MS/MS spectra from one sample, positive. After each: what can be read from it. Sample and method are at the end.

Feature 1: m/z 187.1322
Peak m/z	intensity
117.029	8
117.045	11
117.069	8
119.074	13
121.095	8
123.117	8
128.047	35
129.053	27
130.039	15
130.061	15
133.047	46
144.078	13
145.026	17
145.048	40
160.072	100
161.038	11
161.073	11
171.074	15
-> By mass alone: 123.117 C9H15+. tR 3.9 min.

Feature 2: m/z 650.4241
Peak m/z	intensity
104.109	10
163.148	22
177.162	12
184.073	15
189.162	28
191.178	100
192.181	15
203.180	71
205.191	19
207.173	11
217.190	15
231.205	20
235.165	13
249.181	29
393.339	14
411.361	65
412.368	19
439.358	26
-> Tentative composition C36H60NO9+. Confidence 0.66. tR 5.9 min.
Structure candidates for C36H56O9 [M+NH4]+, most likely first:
- CC1CCC2(C(=O)O)CCC3(C)C(=CCC4C5(C)CCC(OC(=O)C(O)C(O)C(O)C(O)C=O)C(C)(C)C5CCC43C)C2C1C: 6%
- Calenduloside E, CC1(C)CCC2(C(=O)O)CCC3(C)C(=CCC4C5(C)CCC(OC6OC(C(=O)O)C(O)C(O)C6O)C(C)(C)C5CCC43C)C2C1: 5%
- CC1CCC2(C(=O)O)CCC3(C)C(=CCC4C5(C)CCC(OC(=O)C(=O)C(O)C(O)C(O)CO)C(C)(C)C5CCC43C)C2C1C: 5%
- CC1(C)CCC2(C(=O)OC3OC(C(=O)O)C(O)C(O)C3O)CCC3(C)C(=CCC4C5(C)CCC(O)C(C)(C)C5CCC43C)C2C1 (in silico): 3%
- none of these: 81%
Assigned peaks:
- 163.148: C12H19+
- 177.162: C13H21+
- 184.073: C12H10NO+
- 189.162: C14H21+
- 191.178: C14H23+
- 203.180: C15H23+
- 207.173: C14H23O+
- 411.361: C29H47O+
- 439.358: C30H47O2+

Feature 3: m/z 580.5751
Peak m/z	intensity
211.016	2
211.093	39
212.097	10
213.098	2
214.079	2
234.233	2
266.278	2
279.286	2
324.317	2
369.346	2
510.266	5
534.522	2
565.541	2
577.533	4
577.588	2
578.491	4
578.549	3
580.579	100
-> Tentative composition C36H74N3O2+. This ion alone may not settle the call. tR 10.1 min.

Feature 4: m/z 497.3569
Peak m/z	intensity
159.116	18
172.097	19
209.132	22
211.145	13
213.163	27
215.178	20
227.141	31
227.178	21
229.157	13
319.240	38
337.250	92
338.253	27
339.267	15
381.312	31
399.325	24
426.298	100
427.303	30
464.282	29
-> [M+NH4]+ of C27H45NO6; probably Ala-CA, CC(NC(=O)CCC(C)C1CCC2C3C(O)CC4CC(O)CCC4(C)C3CC(O)C12C)C(=O)O or a near isomer. Confidence 0.76. tR 4.9 min.
Assigned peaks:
- 159.116: C12H15+
- 172.097: C8H14NO3+
- 209.132: C16H17+
- 211.145: C11H19N2O2+
- 213.163: C16H21+
- 215.178: C16H23+
- 227.141: C16H19O+
- 227.178: C17H23+
- 229.157: C16H21O+
- 319.240: C24H31+
- 337.250: C24H33O+
- 339.267: C24H35O+
- 381.312: C22H41N2O3+
- 426.298: C27H40NO3+

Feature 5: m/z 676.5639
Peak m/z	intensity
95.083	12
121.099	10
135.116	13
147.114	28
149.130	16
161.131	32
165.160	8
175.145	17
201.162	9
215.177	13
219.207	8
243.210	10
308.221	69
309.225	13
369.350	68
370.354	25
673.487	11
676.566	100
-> Tentative composition C40H79KNO4+. This ion alone may not settle the call. tR 9.2 min.

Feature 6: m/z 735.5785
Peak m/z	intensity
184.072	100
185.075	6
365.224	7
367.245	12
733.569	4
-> Tentative composition C41H81N2NaO5P+. This ion alone may not settle the call. Confidence 0.51. tR 12.0 min.

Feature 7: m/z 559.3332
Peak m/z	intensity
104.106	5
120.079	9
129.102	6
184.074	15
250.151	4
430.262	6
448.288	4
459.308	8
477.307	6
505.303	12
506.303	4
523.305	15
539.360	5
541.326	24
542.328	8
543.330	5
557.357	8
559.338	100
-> Precursor loses 3 H2O to 505.303. By mass alone: 104.106 C5H14NO+. Often a marker: 104.106 (choline); isomers are possible. tR 3.9 min.

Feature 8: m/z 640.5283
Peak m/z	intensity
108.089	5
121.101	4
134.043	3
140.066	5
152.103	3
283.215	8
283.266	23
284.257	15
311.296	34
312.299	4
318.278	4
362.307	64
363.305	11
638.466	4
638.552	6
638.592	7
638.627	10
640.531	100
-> Tentative composition C41H70NO4+. tR 11.2 min.

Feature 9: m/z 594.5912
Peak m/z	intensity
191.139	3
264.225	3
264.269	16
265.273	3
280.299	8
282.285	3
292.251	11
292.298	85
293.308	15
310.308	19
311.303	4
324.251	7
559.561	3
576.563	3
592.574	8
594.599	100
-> Ranked ion formulas (unconfirmed): C42H76N+, score 0.18. tR 10.7 min.

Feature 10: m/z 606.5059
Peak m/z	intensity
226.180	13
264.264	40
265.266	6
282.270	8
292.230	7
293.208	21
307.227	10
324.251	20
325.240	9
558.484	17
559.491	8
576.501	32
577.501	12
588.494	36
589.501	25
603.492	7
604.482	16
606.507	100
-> Tentative composition C37H68NO5+. Confidence 0.52. tR 9.5 min.
Assigned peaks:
- 226.180: C13H24NO2+
- 293.208: C18H29O3+
- 324.251: C19H34NO3+
- 558.484: C36H64NO3+
- 588.494: C37H66NO4+
- 606.507: C37H68NO5+ precursor

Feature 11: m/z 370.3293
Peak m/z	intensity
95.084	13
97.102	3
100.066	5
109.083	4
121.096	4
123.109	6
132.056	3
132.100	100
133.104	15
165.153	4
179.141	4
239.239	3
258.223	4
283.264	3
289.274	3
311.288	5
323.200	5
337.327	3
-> Tentative composition C22H44NO3+. Much of the strong signal is not assigned to this ion. tR 7.5 min.

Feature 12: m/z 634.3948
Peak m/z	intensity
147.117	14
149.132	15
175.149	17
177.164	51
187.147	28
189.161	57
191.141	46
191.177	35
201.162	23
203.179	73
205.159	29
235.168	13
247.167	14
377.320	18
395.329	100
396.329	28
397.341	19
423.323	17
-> By mass alone: 149.132 C11H17+, 147.117 C11H15+. tR 6.0 min.

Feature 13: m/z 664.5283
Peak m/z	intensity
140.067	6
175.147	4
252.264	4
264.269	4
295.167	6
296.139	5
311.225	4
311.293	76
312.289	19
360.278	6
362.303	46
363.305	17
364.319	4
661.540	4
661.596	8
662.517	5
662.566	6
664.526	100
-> Ranked ion formulas (unconfirmed): C43H70NO4+, score 0.30. tR 10.6 min.

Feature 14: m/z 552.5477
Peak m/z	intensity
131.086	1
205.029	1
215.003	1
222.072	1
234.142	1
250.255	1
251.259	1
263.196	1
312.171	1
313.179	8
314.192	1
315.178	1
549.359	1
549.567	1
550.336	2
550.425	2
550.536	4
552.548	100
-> By mass alone: 131.086 C10H11+. tR 8.9 min.

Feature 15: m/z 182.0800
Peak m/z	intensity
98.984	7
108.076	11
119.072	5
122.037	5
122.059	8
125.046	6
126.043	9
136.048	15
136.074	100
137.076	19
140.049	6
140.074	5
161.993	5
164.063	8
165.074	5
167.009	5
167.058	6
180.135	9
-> Likely formula C9H11NO3 ([M+H]+, ion C9H12NO3+). Confidence 0.84. tR 3.3 min.
Assigned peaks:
- 122.059: C7H8NO+
- 136.074: C8H10NO+

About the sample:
Source given for the study: animalia
MS platform: maXis
Preparation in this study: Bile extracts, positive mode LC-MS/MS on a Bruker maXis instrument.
Method: positive mode LC-MS/MS, maXis
Material: bile
Study: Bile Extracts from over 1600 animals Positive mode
Tags: Bile Acids, Animals, Bile Salts
